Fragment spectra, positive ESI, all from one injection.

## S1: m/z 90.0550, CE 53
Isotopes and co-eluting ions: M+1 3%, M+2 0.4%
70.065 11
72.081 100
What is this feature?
Composition C3H8NO2+; not identified further. Some main peaks are unassigned, so the spectrum may be mixed. Eluted at 12.5 min.

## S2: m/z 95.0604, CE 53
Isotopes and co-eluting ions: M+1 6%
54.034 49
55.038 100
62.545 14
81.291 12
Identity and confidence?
Composition C5H7N2+; not identified further. Some main peaks are unassigned, so the spectrum may be mixed. Eluted at 12.4 min.

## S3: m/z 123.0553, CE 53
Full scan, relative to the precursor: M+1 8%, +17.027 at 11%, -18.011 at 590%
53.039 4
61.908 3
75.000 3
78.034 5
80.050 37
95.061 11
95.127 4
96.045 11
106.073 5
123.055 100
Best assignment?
[M+H]+ of C6H6N2O; best candidate, uncertain: Nicotinamide, NC(=O)c1cccnc1. Class: Pyridines and derivatives. Eluted at 12.4 min.
Assigned peaks: 53.039 C4H5+ | 78.034 C5H4N+ | 80.050 C5H6N+ | 95.061 C5H7N2+ | 96.045 C5H6NO+ | 123.055 C6H7N2O+ (precursor)
Possible structures for C6H6N2O [M+H]+ (probability): Nicotinamide, NC(=O)c1cccnc1: 62% | not listed: 38%

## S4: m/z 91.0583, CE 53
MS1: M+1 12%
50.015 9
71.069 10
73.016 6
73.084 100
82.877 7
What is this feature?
Composition C3H8NO2+; not identified further. What was isolated is the M+1 isotope of that ion. Eluted at 12.6 min.

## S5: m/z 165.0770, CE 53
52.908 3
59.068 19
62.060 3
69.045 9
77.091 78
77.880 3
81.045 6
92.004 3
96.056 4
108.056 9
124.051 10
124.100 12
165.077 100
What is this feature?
Ion C7H9N4O+, likely [M+H]+ of C7H8N4O; structure open. Eluted at 12.5 min.

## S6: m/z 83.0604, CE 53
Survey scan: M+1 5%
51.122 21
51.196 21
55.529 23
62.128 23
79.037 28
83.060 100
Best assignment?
Composition C4H7N2+; not identified further. A better scan would help confirm this. Some main peaks are unassigned, so the spectrum may be mixed. Eluted at 12.6 min.

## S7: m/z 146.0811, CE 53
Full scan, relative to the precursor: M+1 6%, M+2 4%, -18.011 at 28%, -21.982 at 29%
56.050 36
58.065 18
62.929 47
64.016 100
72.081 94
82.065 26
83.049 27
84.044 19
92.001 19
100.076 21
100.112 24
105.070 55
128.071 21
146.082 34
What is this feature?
Ion C6H12NO3+, likely [M+H]+ of C6H11NO3; structure open. Eluted at 12.5 min.
Assigned peaks: 56.050 C3H6N+ | 58.065 C3H8N+ | 72.081 C4H10N+ | 82.065 C5H8N+ | 83.049 C5H7O+ | 84.044 C4H6NO+ | 100.076 C5H10NO+ | 128.071 C6H10NO2+ | 146.082 C6H12NO3+ (precursor)

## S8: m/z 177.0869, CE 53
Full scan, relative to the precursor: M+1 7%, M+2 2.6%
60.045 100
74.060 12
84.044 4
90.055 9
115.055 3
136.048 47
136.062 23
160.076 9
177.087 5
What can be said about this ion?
[M+H]+ of C6H12N2O4; a weak lead is H-ser-ala-oh, CC(NC(=O)C(N)CO)C(=O)O or something close to it. Eluted at 12.5 min.
Assigned peaks: 60.045 C2H6NO+ | 74.060 C3H8NO+ | 90.055 C3H8NO2+ | 177.087 C6H13N2O4+ (precursor)
Possible structures for C6H12N2O4 [M+H]+ (probability): H-ser-ala-oh, CC(NC(=O)C(N)CO)C(=O)O: 64% | not listed: 36%

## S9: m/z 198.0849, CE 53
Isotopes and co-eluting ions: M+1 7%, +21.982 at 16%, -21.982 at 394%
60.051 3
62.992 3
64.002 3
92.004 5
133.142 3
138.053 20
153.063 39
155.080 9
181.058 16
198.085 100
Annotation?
Likely Citrulline, NC(=O)NCCCC(N)C(=O)O (C6H13N3O3, [M+Na]+). Eluted at 12.6 min.
Assigned peaks: 138.053 C5H9NNaO2+ | 153.063 C5H10N2NaO2+ | 155.080 C5H12N2NaO2+ | 181.058 C6H10N2NaO3+ | 198.085 C6H13N3NaO3+ (precursor)
Possible structures for C6H13N3O3 [M+Na]+ (probability): Citrulline, NC(=O)NCCCC(N)C(=O)O: 87% | not listed: 13%

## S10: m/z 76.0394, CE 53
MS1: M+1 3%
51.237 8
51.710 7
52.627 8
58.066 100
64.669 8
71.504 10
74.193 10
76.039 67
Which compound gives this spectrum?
Composition C2H6NO2+; not identified further. A better scan would help confirm this. Some main peaks are unassigned, so the spectrum may be mixed. Eluted at 12.6 min.

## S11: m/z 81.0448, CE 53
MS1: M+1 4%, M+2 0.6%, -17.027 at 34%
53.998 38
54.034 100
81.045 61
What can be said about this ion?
Ion C4H5N2+, likely [M+H]+ of C4H4N2; structure open. Eluted at 12.5 min.
Assigned peaks: 54.034 C3H4N+ | 81.045 C4H5N2+ (precursor)
Possible structures for C4H4N2 [M+H]+ (probability): Pyrimidine, c1cncnc1: 20% | Pyrazine, c1cnccn1: 17% | Pyridazine, c1ccnnc1: 8% | not listed: 55%

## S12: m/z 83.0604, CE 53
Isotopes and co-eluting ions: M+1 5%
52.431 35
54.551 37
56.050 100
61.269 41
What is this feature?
Composition C4H7N2+; not identified further. A better scan would help confirm this. Some main peaks are unassigned, so the spectrum may be mixed. Eluted at 12.6 min.

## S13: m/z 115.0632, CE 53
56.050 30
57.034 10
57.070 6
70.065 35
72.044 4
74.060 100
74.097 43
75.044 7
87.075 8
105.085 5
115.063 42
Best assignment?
Small ions: 75.044 C3H7O2+, 74.060 C3H8NO+, 70.065 C4H8N+, 57.070 C4H9+, 57.034 C3H5O+, 56.050 C3H6N+. Possible markers: 70.065 (proline immonium). Formula: undetermined. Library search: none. The spectrum may be mixed. Eluted at 12.4 min.

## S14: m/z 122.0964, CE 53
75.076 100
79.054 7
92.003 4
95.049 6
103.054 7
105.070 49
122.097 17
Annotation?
Composition C8H12N+; not identified further. Some main peaks are unassigned, so the spectrum may be mixed. The spectrum may be mixed. Eluted at 12.5 min.

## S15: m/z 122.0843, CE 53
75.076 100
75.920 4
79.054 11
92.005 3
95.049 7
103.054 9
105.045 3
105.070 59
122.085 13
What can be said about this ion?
Small ions: 79.054 C6H7+. Formula: undetermined. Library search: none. The spectrum may be mixed. Eluted at 12.5 min.

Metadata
Mass spectrometer: Thermo Q Exactive Orbitrap
Run type: pooled QC
Sample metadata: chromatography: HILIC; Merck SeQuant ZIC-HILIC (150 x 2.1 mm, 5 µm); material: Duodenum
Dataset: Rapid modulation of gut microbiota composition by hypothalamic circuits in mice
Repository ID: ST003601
